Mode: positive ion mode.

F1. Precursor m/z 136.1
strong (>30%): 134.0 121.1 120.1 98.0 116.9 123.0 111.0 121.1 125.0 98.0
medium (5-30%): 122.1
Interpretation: Tentative composition C9H14N+. A better scan would help confirm this. Eluted at 6.8 min.

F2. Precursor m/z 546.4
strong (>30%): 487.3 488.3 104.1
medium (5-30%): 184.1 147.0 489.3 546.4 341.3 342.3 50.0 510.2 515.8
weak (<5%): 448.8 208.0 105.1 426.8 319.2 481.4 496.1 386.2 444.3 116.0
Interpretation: Tentatively the lipid LPC 18:0 (C26H54NO7P, [M+Na]+). Eluted at 6.9 min.

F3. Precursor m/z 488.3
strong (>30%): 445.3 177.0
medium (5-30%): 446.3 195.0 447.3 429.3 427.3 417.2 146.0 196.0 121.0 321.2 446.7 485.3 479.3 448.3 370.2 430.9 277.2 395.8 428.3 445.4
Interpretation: Tentatively the lipid LPE O-18:1 (C23H48NO6P, [M+Na]+). A better scan would help confirm this. Eluted at 6.9 min.

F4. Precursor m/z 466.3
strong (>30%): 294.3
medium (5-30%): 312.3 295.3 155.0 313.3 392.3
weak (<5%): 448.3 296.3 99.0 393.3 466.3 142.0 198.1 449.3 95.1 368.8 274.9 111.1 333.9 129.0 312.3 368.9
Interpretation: Tentative composition C23H49NO6P+. A better scan would help confirm this. Eluted at 6.9 min.

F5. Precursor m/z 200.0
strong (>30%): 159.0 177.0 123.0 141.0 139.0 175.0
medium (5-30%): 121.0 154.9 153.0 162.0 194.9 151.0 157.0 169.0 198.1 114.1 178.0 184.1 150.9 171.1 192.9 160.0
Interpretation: Reads as inorganic or metal-containing ion. Eluted at 6.9 min.

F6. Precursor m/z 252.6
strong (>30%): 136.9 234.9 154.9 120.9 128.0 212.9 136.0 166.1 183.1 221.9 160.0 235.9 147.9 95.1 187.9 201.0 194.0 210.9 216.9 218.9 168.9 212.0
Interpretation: Reads as inorganic or metal-containing ion. Eluted at 7.0 min.

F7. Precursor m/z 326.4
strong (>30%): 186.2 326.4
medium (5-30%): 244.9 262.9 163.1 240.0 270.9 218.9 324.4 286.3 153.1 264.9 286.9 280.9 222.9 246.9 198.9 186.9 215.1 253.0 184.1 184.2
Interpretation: Tentative composition C22H48N+. A better scan would help confirm this. Eluted at 7.0 min.

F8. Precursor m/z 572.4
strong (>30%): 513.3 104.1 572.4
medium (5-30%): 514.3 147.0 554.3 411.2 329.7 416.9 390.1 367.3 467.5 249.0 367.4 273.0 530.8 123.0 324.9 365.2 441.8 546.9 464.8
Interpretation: Tentative composition C28H56NNaO7P+. Another ion of the same compound would help confirm this. Eluted at 7.0 min.

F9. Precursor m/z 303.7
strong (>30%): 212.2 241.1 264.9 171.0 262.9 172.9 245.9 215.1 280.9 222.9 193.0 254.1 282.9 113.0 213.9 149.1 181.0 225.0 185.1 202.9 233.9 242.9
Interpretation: Reads as inorganic or metal-containing ion. Eluted at 7.0 min.

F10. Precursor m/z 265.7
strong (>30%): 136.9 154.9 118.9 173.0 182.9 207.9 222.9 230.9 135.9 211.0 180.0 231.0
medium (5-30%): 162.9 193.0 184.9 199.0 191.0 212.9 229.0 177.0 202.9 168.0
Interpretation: Reads as inorganic or metal-containing ion. Eluted at 7.0 min.

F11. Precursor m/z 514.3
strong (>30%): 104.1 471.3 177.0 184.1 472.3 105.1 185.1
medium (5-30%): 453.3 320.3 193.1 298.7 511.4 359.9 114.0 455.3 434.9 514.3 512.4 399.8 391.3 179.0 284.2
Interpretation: Composition C25H50NNaO6P+; not identified further. Another ion of the same compound would help confirm this. Eluted at 7.1 min.

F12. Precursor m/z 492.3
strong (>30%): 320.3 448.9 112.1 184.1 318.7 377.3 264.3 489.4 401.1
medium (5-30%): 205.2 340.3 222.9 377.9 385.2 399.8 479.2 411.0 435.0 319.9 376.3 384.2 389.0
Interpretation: Tentative composition C25H51NO6P+. A better scan would help confirm this. Eluted at 7.1 min.

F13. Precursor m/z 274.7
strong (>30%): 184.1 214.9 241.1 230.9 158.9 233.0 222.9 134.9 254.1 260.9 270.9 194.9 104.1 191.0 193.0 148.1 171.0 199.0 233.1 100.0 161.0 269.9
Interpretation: Reads as inorganic or metal-containing ion. Eluted at 7.1 min.

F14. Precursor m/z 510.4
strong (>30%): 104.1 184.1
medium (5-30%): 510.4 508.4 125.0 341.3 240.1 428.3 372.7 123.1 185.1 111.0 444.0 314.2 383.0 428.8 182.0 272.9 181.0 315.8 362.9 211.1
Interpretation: Tentative composition C26H57NO6P+. Eluted at 7.1 min.

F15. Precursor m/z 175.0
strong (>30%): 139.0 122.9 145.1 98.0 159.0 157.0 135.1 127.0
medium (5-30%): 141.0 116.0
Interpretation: Reads as inorganic or metal-containing ion. Eluted at 7.3 min.

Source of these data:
Species: Homo sapiens
Instrument: maXis
Preparation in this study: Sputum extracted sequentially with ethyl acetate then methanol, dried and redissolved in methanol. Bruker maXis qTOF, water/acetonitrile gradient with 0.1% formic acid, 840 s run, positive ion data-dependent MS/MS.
Run details: method: Bruker maXis qTOF, positive mode, LC-MS/MS; material: sputum; extract: ethyl acetate then methanol; clinical group: cystic fibrosis
Dataset: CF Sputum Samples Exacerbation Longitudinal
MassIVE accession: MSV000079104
